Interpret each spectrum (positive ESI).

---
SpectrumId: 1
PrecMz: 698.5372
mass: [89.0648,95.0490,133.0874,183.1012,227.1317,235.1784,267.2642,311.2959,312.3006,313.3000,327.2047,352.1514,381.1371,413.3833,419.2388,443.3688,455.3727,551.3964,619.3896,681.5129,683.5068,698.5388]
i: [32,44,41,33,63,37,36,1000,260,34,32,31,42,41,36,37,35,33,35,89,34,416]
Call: Tentatively CCCCCCCCCCCCCCCCCC(=O)OCCOCCOCCOCCOCCOCCOCCOCCOCCO or a related isomer (C36H72O11, [M+NH4]+). This scan alone may not settle the call. Confidence 0.62. RT = 479 s.
Candidates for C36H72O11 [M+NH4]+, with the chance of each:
0.62 CCCCCCCCCCCCCCCCCC(=O)OCCOCCOCCOCCOCCOCCOCCOCCOCCO
0.38 something else
Fragment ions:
698.5388 = precursor
681.5129 = C36H73O11+ (NH3 lost)
311.2959 = C20H39O2+
95.0490 = C6H7O+

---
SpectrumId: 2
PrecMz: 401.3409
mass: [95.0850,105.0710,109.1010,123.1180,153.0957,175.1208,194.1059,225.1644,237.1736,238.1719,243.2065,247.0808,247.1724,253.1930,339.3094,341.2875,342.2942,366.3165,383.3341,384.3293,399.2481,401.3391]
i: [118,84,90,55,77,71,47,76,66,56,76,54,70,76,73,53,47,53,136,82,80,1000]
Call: The ion is C27H45O2+. RT = 480 s

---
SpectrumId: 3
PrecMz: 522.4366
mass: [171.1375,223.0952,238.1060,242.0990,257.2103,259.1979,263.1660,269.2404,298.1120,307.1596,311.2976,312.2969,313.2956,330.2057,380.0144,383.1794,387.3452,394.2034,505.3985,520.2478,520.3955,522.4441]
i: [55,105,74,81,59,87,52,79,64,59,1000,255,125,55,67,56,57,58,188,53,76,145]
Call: The ion is C28H60NO7+. This scan alone may not settle the call. RT = 483 s

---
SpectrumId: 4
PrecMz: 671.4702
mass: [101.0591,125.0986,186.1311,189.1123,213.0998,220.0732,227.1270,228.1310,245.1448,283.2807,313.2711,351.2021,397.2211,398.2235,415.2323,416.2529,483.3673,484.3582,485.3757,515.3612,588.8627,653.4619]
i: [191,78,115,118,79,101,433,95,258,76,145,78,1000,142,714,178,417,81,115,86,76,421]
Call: Best ion formula, uncertain: C37H67O10+. RT = 484 s.
Fragment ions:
653.4619 = C37H65O9+ (H2O lost)
515.3612 = C28H51O8+ (C9H16O2 lost)
483.3673 = C28H51O6+ (C9H16O4 lost)
415.2323 = C21H35O8+
397.2211 = C21H33O7+
351.2021 = C16H31O8+
313.2711 = C19H37O3+
227.1270 = C12H19O4+
220.0732 = C12H12O4+•
189.1123 = C9H17O4+
101.0591 = C5H9O2+

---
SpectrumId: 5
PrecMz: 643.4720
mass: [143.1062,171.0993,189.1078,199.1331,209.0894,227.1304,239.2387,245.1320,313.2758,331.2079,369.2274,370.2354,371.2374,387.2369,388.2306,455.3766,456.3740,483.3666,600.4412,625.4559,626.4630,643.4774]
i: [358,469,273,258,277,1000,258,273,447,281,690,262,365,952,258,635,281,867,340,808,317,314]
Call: Best ion formula, uncertain: C36H67O9+. This scan alone may not settle the call. RT = 489 s

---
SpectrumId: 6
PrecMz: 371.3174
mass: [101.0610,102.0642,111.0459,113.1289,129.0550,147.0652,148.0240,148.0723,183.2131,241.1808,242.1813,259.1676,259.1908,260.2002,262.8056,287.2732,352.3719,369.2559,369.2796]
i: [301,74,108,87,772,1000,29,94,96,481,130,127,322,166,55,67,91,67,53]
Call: The ion is C22H43O4+. This scan alone may not settle the call. Confidence 0.95. RT = 492 s.
Fragment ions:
287.2732 = C21H35+ (CH8O4 lost)
259.1908 = C14H27O4+ (C8H16 lost)
241.1808 = C14H25O3+ (C8H18O lost)
147.0652 = C6H11O4+
129.0550 = C6H9O3+

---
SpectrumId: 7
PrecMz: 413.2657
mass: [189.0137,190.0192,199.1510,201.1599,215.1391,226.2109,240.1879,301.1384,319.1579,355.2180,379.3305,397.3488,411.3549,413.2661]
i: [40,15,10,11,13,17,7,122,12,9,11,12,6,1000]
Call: Tentatively Dioctyl Phthalate, CCCCCCCCOC(=O)c1ccccc1C(=O)OCCCCCCCC or a related isomer (C24H38O4, [M+Na]+). Class: Benzene and substituted derivatives. Confidence 0.60. RT = 494 s.
Candidates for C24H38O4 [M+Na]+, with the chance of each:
0.39 Dioctyl Phthalate, CCCCCCCCOC(=O)c1ccccc1C(=O)OCCCCCCCC
0.07 Diisooctyl phthalate, CC(C)CCCCCOC(=O)c1ccccc1C(=O)OCCCCCC(C)C
0.04 CCCCCCC(C)OC(=O)c1ccccc1C(=O)OC(C)CCCCCC
0.50 something else
Fragment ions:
413.2661 = precursor
301.1384 = C16H22NaO4+ (C8H16 lost)
215.1391 = C13H20NaO+ (C11H18O3 lost)

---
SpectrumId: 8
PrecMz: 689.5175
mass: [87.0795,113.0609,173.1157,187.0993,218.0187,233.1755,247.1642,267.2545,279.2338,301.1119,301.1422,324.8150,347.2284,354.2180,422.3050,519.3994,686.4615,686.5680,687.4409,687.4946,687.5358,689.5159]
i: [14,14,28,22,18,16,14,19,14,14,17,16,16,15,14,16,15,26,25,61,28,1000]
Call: Best ion formula, uncertain: C36H74NaO10+. This ion alone may not settle the call. RT = 497 s

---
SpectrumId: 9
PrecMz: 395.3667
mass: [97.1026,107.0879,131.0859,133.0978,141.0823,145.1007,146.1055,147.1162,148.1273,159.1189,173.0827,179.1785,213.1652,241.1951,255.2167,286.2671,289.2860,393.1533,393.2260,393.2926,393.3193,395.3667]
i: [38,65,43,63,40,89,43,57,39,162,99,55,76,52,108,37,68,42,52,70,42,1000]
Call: Best ion formula, uncertain: C29H47+. This scan alone may not settle the call. RT = 498 s

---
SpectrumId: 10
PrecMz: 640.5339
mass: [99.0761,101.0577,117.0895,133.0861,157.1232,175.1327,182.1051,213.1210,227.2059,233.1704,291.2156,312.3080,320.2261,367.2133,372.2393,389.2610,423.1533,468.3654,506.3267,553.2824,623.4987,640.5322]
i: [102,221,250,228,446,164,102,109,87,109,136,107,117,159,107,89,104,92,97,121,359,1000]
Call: Best ion formula, uncertain: C34H74NO9+. This scan alone may not settle the call. RT = 499 s

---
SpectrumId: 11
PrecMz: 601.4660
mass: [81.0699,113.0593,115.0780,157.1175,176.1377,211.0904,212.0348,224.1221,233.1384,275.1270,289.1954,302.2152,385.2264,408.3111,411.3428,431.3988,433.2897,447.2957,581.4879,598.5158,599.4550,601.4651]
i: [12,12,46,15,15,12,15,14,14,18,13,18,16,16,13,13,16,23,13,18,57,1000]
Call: Best ion formula, uncertain: C32H66NaO8+. This ion alone may not settle the call. RT = 499 s

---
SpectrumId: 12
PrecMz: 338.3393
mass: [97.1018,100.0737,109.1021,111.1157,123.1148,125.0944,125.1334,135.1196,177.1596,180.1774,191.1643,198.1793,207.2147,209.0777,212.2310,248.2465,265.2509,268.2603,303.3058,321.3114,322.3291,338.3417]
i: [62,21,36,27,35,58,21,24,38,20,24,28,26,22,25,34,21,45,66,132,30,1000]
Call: Best ion formula, uncertain: C22H44NO+. RT = 499 s

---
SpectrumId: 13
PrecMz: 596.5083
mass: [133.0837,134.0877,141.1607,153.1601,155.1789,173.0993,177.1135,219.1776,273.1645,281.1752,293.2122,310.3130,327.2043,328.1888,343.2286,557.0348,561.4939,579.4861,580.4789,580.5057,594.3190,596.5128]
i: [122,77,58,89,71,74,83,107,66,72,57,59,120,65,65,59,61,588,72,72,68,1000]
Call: Best ion formula, uncertain: C32H70NO8+. RT = 500 s

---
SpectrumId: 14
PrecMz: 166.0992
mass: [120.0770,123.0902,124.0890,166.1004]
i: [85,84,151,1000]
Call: Best ion formula, uncertain: C6H17NO2P+. This scan alone may not settle the call. RT = 500 s

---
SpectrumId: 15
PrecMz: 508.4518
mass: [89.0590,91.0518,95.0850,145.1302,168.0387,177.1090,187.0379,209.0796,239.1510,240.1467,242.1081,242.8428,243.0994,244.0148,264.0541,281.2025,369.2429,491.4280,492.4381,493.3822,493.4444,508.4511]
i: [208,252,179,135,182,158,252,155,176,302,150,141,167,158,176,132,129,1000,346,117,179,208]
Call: Neutral losses: NH3 to 491.4280. Low-mass fragments fit 95.0850 C7H11+, 89.0590 C4H9O2+. Possible markers: 89.0590 (polyethylene glycol unit). Formula: undetermined. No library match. RT = 503 s

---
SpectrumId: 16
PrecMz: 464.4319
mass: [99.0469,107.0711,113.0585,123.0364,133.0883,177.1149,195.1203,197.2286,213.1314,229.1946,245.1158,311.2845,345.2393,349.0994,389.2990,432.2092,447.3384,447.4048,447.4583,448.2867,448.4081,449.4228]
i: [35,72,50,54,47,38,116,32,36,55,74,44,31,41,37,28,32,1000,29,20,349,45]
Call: Ion C26H58NO5+, likely [M+NH4]+ of C26H54O5; structure open. This scan alone may not settle the call. Confidence 0.71. RT = 504 s.
Candidates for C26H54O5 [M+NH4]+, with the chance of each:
0.31 2-[2-[2-(2-octadecoxyethoxy)ethoxy]ethoxy]ethanol, CCCCCCCCCCCCCCCCCCOCCOCCOCCOCCO
0.69 something else
Fragment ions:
447.4048 = C26H55O5+ (NH3 lost)
229.1946 = C17H25+
113.0585 = C6H9O2+
107.0711 = C4H11O3+

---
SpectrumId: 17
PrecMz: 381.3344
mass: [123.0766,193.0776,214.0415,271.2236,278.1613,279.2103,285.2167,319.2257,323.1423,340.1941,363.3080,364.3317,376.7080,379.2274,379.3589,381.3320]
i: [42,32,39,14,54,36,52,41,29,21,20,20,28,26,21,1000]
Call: The ion is C22H46NaO3+. This ion alone may not settle the call. RT = 507 s

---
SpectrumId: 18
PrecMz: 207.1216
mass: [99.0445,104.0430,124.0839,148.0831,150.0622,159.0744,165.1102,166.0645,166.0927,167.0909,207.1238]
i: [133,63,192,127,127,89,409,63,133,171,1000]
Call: Neutral losses: C2H2O to 165.1102. Formula: undetermined. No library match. RT = 511 s

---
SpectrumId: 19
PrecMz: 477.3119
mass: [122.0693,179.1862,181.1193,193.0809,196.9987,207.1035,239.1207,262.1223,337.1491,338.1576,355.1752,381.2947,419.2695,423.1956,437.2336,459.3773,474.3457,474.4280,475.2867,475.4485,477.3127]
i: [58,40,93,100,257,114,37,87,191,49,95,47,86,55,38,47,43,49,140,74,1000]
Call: Best ion formula, uncertain: C26H47NaO4P+. RT = 512 s

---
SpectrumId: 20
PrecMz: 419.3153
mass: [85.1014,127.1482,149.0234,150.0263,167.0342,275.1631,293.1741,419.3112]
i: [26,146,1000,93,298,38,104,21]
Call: [M+H]+ of C26H42O4; probably Diisononyl phthalate, CC(C)CCCCCCOC(=O)c1ccccc1C(=O)OCCCCCCC(C)C or a near isomer. Class: Benzene and substituted derivatives. Confidence 0.73. RT = 518 s.
Candidates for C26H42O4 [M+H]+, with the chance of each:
0.73 Diisononyl phthalate, CC(C)CCCCCCOC(=O)c1ccccc1C(=O)OCCCCCCC(C)C
0.08 Bis(3,5,5-trimethylhexyl) phthalate, CC(CCOC(=O)c1ccccc1C(=O)OCCC(C)CC(C)(C)C)CC(C)(C)C
0.19 something else
Fragment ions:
419.3112 = precursor
293.1741 = C17H25O4+ (C9H18 lost)
167.0342 = C8H7O4+
149.0234 = C8H5O3+
127.1482 = C9H19+

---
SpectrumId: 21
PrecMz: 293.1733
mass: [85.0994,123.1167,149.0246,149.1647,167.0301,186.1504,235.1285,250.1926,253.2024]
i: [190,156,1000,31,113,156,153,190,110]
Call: Best ion formula, uncertain: C17H25O4+. This scan alone may not settle the call. RT = 520 s

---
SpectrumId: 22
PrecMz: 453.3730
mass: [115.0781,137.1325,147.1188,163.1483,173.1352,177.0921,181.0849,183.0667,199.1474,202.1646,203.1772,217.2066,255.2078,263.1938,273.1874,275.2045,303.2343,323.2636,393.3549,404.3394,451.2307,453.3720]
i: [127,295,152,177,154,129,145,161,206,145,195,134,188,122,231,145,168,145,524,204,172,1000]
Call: The ion is C31H49O2+. This scan alone may not settle the call. Much of the strong signal is not assigned to this ion. RT = 526 s

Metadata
Source: Homo sapiens
MS platform: maXis
Preparation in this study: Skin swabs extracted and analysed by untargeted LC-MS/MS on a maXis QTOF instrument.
Clinical group: healthy
Material: skin swab
Project: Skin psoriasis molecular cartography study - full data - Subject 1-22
